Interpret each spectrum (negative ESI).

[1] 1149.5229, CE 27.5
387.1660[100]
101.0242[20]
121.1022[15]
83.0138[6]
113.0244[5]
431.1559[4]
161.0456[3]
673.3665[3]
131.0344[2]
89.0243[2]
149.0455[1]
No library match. Formula: undetermined. By mass alone: 121.1022 C9H13-, 101.0242 C4H5O3-, 83.0138 C4H3O2-.

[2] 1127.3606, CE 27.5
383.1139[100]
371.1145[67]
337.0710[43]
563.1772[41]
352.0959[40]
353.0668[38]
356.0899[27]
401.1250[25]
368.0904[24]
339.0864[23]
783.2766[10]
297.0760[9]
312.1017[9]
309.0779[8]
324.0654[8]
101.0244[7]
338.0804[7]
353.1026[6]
Best ion formula, uncertain: C54H63O26-.
Peaks: 401.1250 C21H21O8-; 383.1139 C21H19O7-; 371.1145 C20H19O7-; 368.0904 C20H16O7-•; 356.0899 C19H16O7-•; 353.1026 C20H17O6-; 353.0668 C19H13O7-; 352.0959 C20H16O6-•; 309.0779 C18H13O5-; 101.0244 C4H5O3-

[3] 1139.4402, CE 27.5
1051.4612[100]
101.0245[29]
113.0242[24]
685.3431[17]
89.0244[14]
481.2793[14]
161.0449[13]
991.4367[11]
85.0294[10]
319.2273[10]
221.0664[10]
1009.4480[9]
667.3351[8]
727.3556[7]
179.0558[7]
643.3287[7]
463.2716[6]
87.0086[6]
Best ion formula, uncertain: C50H75O29-.
Peaks: 1051.4612 C48H75O25- (loss of C2O4); 1009.4480 C46H73O24-; 727.3556 C36H55O15-; 685.3431 C34H53O14-; 667.3351 C34H51O13-; 463.2716 C26H39O7-; 319.2273 C20H31O3-; 221.0664 C8H13O7-; 179.0558 C6H11O6-; 161.0449 C6H9O5-; 113.0242 C5H5O3-; 101.0245 C4H5O3-; 89.0244 C3H5O3-; 87.0086 C3H3O3-; 85.0294 C4H5O2-

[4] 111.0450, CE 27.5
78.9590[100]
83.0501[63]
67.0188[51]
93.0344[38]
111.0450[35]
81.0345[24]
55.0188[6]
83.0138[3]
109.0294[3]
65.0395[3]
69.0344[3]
Likely formula C6H8O2 ([M-H]-, ion C6H7O2-).
Peaks: 111.0450 precursor; 93.0344 C6H5O- (loss of H2O); 83.0501 C5H7O- (loss of CO); 81.0345 C5H5O- (loss of CH2O); 67.0188 C4H3O- (loss of C2H4O); 55.0188 C3H3O- (loss of C3H4O)
Possible structures for C6H8O2 [M-H]- (probability): 1,2-Cyclohexanedione, O=C1CCCCC1=O (0.08); O=CC=CCC=CO (in silico) (0.06); O=CC1=C(O)CCC1 (0.05); 5-hydroxy-4-methylpenta-2,4-dienal, CC(C=CC=O)=CO (0.04); something else (0.77)

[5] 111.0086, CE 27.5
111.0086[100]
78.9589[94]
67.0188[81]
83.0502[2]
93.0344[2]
Likely formula C5H4O3 ([M-H]-, ion C5H3O3-).

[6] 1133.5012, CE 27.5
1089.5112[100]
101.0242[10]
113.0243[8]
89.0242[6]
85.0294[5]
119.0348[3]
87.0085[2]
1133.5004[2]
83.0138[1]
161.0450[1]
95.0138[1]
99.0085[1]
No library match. Formula: undetermined. Mass differences fit CO2 to 1089.5112. By mass alone: 113.0243 C5H5O3-, 101.0242 C4H5O3-, 89.0242 C3H5O3-, 85.0294 C4H5O2-.

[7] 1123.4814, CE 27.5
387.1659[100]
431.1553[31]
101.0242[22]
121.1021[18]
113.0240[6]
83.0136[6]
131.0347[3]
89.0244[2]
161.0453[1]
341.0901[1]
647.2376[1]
Best ion formula, uncertain: C51H79O27-.
Peaks: 431.1553 C19H27O11-; 387.1659 C18H27O9-; 121.1021 C9H13-; 113.0240 C5H5O3-; 101.0242 C4H5O3-; 83.0136 C4H3O2-

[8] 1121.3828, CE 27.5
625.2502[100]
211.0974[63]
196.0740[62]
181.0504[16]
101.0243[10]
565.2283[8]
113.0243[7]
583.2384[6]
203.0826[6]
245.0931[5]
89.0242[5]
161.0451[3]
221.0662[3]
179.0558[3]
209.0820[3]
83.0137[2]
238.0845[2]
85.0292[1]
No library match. Formula: undetermined. By mass alone: 113.0243 C5H5O3-, 101.0243 C4H5O3-.

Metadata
Study organism: Selaginella moellendorffii
Instrument: Q Exactive
Title: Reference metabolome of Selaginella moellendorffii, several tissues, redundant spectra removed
